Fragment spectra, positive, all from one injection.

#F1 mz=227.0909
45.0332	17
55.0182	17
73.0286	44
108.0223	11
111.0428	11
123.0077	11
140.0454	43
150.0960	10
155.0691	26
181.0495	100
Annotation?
Likely formula C11H14O5 ([M+H]+, ion C11H15O5+). (p = 0.75). It comes off at 4.2 min.
Peaks:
  45.0332 C2H5O+
  55.0182 C3H3O+
  73.0286 C3H5O2+
  111.0428 C6H7O2+
  155.0691 C8H11O3+ (loss of C3H4O2)
  181.0495 C9H9O4+ (loss of C2H6O)
Ranked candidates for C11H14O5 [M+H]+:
  COc1cc(C(=O)CCO)cc(OC)c1O: 0.38
  none of these: 0.62

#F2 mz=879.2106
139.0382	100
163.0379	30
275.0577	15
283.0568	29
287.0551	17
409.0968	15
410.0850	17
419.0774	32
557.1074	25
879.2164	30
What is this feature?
Tentative composition C43H43O18S+. A better scan would help confirm this. (p = 0.80). It comes off at 4.3 min.
Peaks:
  139.0382 C7H7O3+
  163.0379 C9H7O3+
  275.0577 C11H15O6S+
  283.0568 C20H11S+
  287.0551 C15H11O6+
  409.0968 C15H21O13+
  879.2164 C43H43O18S+ precursor

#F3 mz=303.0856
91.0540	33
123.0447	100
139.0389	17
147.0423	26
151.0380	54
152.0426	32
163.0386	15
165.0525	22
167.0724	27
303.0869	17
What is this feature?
Likely formula C16H14O6 ([M+H]+, ion C16H15O6+). (p = 0.75). It comes off at 4.4 min.
Peaks:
  91.0540 C7H7+
  123.0447 C7H7O2+
  139.0389 C7H7O3+
  151.0380 C8H7O3+
  163.0386 C9H7O3+
  303.0869 C16H15O6+ precursor
Ranked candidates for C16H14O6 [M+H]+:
  Mopanan-4alpha-ol, Oc1ccc2c(c1)OC1c3ccc(O)c(O)c3COC1C2O: 0.23
  Peltogynan-4-alpha-ol, Oc1ccc2c(c1)OC1c3cc(O)c(O)cc3COC1C2O: 0.08
  none of these: 0.69

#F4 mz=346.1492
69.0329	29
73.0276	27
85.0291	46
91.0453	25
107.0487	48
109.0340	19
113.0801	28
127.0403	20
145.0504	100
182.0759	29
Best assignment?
By mass alone: 85.0291 C4H5O2+, 73.0276 C3H5O2+. No formula scored well. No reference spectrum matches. It comes off at 4.5 min.

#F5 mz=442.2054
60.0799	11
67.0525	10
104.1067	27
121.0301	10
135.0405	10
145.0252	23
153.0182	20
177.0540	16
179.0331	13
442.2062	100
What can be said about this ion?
Tentative composition C21H32NO9+. (p = 0.70). It comes off at 4.6 min.
Peaks:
  60.0799 C3H10N+
  104.1067 C5H14NO+
  153.0182 C7H5O4+
  177.0540 C10H9O3+
  179.0331 C9H7O4+
  442.2062 C21H32NO9+ precursor
Ranked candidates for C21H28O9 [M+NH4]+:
  CCCCOC(=O)C1(O)CC(O)C(OC(=O)C=Cc2ccc(O)c(OC)c2)C(O)C1: 0.06
  Hycandinic acid ester-1, CCCCOC(=O)C1(O)CC(O)C(O)C(OC(=O)C=Cc2ccc(O)c(OC)c2)C1: 0.06
  none of these: 0.88

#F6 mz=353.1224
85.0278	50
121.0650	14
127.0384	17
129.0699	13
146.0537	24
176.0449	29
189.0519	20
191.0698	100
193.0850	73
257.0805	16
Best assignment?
Tentative composition C17H21O8+. (p = 0.63). It comes off at 4.8 min.
Peaks:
  85.0278 C4H5O2+
  121.0650 C8H9O+
  127.0384 C6H7O3+
  129.0699 C10H9+
  191.0698 C11H11O3+
  193.0850 C11H13O3+
  257.0805 C15H13O4+ (loss of C2H8O4)

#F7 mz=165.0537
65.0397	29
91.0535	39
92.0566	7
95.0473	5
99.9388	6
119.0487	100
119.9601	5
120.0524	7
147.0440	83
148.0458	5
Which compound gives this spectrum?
The ion is C9H9O3+. Likely class: Cinnamic acids and derivatives. A better scan would help confirm this. (p = 0.98). It comes off at 4.9 min.
Peaks:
  91.0535 C7H7+ (loss of C2H2O3)
  119.0487 C8H7O+ (loss of CH2O2)
  147.0440 C9H7O2+ (loss of H2O)

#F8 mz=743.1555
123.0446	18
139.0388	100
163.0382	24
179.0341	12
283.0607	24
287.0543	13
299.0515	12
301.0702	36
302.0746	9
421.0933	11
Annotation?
Tentative composition C36H32NaO16+. A better scan would help confirm this. (p = 0.76). It comes off at 5.1 min.
Peaks:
  123.0446 C7H7O2+
  139.0388 C7H7O3+
  163.0382 C9H7O3+
  179.0341 C9H7O4+
  283.0607 C16H11O5+
  287.0543 C15H11O6+
  299.0515 C14H12NaO6+
  301.0702 C16H13O6+

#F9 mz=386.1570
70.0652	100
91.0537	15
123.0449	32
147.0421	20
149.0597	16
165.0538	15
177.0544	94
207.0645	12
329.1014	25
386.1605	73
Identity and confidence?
Likely formula C21H23NO6 ([M+H]+, ion C21H24NO6+). A better scan would help confirm this. (p = 0.77). It comes off at 5.1 min.
Peaks:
  70.0652 C4H8N+
  91.0537 C7H7+
  149.0597 C9H9O2+
  165.0538 C9H9O3+
  177.0544 C10H9O3+
  207.0645 C11H11O4+
  329.1014 C18H17O6+ (loss of C3H7N)
  386.1605 C21H24NO6+ precursor

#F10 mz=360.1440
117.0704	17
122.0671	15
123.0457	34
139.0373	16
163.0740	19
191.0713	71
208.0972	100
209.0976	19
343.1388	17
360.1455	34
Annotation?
The ion is C19H22NO6+. A better scan would help confirm this. It comes off at 5.1 min.

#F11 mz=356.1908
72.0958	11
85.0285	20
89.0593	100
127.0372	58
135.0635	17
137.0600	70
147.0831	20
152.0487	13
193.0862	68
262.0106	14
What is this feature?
By mass alone: 137.0600 C8H9O2+, 89.0593 C4H9O2+, 85.0285 C4H5O2+. Often a marker: 89.0593 (polyethylene glycol unit); isomers are possible. No formula scored well. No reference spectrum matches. It comes off at 5.2 min.

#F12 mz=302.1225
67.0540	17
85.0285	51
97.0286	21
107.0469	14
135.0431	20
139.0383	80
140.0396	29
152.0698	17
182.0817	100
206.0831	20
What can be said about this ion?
Tentative composition C13H20NO7+. (p = 0.64). It comes off at 5.2 min.
Peaks:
  67.0540 C5H7+
  85.0285 C4H5O2+
  97.0286 C5H5O2+
  135.0431 C8H7O2+
  139.0383 C7H7O3+
  152.0698 C8H10NO2+
  182.0817 C9H12NO3+
Ranked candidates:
  CCC1=NC2C(C=C(C(=O)OC)OC2C(O)C(O)CO)O1 as [M+H]+: 0.14
  4-Hydroxybenzoyl alpha-rhamnopyranoside, CC1OC(OC(=O)c2ccc(O)cc2)C(O)C(O)C1O as [M+NH4]+: 0.04
  none of these: 0.82

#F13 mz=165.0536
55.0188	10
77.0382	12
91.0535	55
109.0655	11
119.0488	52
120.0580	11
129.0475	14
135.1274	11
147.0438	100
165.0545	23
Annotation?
Tentative composition C9H9O3+. This spectrum alone may not be enough to confirm it. (p = 0.70). It comes off at 5.6 min.
Peaks:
  77.0382 C6H5+ (loss of C3H4O3)
  91.0535 C7H7+ (loss of C2H2O3)
  109.0655 C7H9O+ (loss of C2O2)
  119.0488 C8H7O+ (loss of CH2O2)
  147.0438 C9H7O2+ (loss of H2O)
  165.0545 C9H9O3+ precursor

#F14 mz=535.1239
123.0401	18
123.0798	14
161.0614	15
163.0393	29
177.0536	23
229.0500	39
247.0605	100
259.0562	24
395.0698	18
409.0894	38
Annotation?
No formula scored well. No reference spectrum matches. It comes off at 5.8 min.

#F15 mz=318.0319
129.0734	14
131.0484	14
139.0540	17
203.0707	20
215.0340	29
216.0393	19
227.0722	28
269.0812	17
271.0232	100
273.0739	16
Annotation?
No formula scored well. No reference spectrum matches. It comes off at 6.4 min.

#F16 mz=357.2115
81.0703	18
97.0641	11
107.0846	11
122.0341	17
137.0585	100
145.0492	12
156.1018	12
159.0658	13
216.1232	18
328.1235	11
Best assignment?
By mass alone: 156.1018 C8H14NO2+, 122.0341 C5H4N3O+, 107.0846 C8H11+, 81.0703 C6H9+. Candidate ion formulas, none certain: C16H29N4O5+, score 0.16. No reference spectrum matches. It comes off at 6.5 min.

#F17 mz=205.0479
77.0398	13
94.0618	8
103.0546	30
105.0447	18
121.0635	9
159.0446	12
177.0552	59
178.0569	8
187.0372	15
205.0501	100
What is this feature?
The ion is C11H9O4+. A better scan would help confirm this. (p = 0.95). It comes off at 6.9 min.
Peaks:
  103.0546 C8H7+
  159.0446 C10H7O2+ (loss of CH2O2)
  177.0552 C10H9O3+ (loss of CO)
  205.0501 C11H9O4+ precursor

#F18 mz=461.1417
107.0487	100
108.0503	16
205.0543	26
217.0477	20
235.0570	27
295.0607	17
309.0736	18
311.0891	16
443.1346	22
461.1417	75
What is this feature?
Tentative composition C23H25O10+. (p = 0.84). It comes off at 7.3 min.
Peaks:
  107.0487 C7H7O+
  295.0607 C17H11O5+
  309.0736 C18H13O5+
  311.0891 C18H15O5+
  443.1346 C23H23O9+ (loss of H2O)
  461.1417 C23H25O10+ precursor

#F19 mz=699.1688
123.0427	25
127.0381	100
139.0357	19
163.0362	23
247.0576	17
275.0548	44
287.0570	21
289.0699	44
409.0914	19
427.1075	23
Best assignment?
Likely formula C37H30O14 ([M+H]+, ion C37H31O14+). A better scan would help confirm this. (p = 0.90). It comes off at 7.5 min.
Peaks:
  127.0381 C6H7O3+
  275.0548 C14H11O6+
  289.0699 C15H13O6+
  409.0914 C22H17O8+

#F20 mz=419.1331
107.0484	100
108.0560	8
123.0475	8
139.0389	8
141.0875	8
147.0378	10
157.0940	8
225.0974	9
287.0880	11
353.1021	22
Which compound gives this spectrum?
The ion is C21H23O9+. A better scan would help confirm this. (p = 0.94). It comes off at 7.5 min.
Peaks:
  107.0484 C7H7O+
  139.0389 C7H7O3+
  353.1021 C20H17O6+ (loss of CH6O3)

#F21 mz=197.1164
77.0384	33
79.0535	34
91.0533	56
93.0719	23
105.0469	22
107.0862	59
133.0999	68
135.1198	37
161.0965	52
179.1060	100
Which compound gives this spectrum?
Tentatively Loliolide, CC1(C)CC(O)CC2(C)OC(=O)C=C12 (C11H16O3, [M+H]+). A better scan would help confirm this. (p = 0.53). It comes off at 7.7 min.
Peaks:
  77.0384 C6H5+
  79.0535 C6H7+
  91.0533 C7H7+
  107.0862 C8H11+ (loss of C3H6O3)
  133.0999 C10H13+ (loss of CH2O2 + H2O)
  161.0965 C11H13O+ (loss of 2 H2O)
  179.1060 C11H15O2+ (loss of H2O)
Ranked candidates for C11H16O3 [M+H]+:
  Loliolide, CC1(C)CC(O)CC2(C)OC(=O)C=C12: 0.53
  none of these: 0.47

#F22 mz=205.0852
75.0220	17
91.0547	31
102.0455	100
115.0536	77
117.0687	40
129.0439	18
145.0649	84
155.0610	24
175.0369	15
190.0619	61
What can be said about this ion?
The ion is C12H13O3+. A better scan would help confirm this. (p = 0.95). It comes off at 7.8 min.
Peaks:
  91.0547 C7H7+
  102.0455 C8H6+•
  115.0536 C9H7+ (loss of C3H6O3)
  117.0687 C9H9+ (loss of C3H4O3)
  145.0649 C10H9O+ (loss of C2H4O2)
  190.0619 C11H10O3+•

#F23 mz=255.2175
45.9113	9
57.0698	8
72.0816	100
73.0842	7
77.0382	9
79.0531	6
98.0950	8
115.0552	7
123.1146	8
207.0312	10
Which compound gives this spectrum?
No formula scored well. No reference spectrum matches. It comes off at 8.0 min.

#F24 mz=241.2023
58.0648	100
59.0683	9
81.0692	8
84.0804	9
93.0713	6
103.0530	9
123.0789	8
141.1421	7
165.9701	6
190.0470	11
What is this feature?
By mass alone: 84.0804 C5H10N+, 58.0648 C3H8N+. No formula scored well. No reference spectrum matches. It comes off at 8.1 min.

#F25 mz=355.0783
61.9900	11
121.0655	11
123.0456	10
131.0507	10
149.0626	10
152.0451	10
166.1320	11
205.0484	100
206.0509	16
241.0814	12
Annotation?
Tentative composition C19H15O7+. A better scan would help confirm this. (p = 0.79). It comes off at 8.5 min.
Peaks:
  121.0655 C8H9O+
  205.0484 C11H9O4+

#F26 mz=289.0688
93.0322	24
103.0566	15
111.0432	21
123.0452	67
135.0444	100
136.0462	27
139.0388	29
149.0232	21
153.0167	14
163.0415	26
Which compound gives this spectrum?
The ion is C15H13O6+. It comes off at 8.5 min.

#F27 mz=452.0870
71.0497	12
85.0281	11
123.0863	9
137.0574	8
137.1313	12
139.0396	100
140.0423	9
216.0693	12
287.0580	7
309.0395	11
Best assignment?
By mass alone: 137.1313 C10H17+, 85.0281 C4H5O2+, 71.0497 C4H7O+. Candidate ion formulas, none certain: C20H19N3NaO6S+, score 0.15. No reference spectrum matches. It comes off at 8.7 min.

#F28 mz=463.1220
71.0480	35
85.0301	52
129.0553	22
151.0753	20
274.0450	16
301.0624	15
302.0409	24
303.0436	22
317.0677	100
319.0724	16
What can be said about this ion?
The ion is C22H23O11+. It comes off at 8.8 min.

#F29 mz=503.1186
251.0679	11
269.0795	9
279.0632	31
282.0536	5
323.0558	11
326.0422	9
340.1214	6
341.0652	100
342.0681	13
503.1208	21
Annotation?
Tentative composition C24H23O12+. A better scan would help confirm this. (p = 0.73). It comes off at 9.2 min.
Peaks:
  269.0795 C16H13O4+
  279.0632 C17H11O4+
  323.0558 C18H11O6+
  341.0652 C18H13O7+
  503.1208 C24H23O12+ precursor
Ranked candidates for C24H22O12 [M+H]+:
  O=C(O)C1=CC2=C(OC3OC(CO)C(O)C(O)C3O)C(c3ccc(O)cc3)Oc3cc(O)cc(c32)O1: 0.10
  Cc1cc2c(OC3OC(CO)C(O)C(O)C3O)c(-c3cc(O)c(O)c(O)c3)oc3cc(=O)cc(o1)c32: 0.09
  none of these: 0.81

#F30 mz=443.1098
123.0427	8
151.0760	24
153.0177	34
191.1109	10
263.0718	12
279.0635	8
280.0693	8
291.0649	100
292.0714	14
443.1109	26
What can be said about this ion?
No formula scored well. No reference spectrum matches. It comes off at 9.8 min.

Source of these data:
Species: Nepenthes x ventrata
Instrument: Bruker Daltonics maXis series
Time: 72 h
Method: concentrated injection, positive mode
Extract: polar (methanol buffer)
Treatment: untreated (no prey)
Material: leaf blade
Study: MetaboLights MTBLS1783 - GNPS Metabolomics Analysis Reveals Tissue-Specific Metabolite Compositions in Leaf Blade and Traps of Carnivorous Nepenthes Plants.
Accession: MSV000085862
